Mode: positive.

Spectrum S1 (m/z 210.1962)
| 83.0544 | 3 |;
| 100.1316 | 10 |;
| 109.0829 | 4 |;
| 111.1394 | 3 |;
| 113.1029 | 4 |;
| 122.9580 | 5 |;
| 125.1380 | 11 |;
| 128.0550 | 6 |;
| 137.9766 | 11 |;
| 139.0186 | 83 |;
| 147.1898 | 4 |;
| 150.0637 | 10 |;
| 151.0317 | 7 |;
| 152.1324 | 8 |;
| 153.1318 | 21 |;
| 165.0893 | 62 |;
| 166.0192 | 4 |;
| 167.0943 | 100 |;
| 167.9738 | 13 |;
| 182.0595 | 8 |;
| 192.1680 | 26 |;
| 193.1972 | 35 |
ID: The ion is C12H24N3+. A better scan would help confirm this. Much of the strong signal is not assigned to this ion. tR 0.2 min.

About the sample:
Source: Mus musculus
Instrument: LTQ Orbitrap Velos Pro
Material: lung
Method: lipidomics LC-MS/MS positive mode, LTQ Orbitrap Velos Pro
Time: 7 days
Dataset: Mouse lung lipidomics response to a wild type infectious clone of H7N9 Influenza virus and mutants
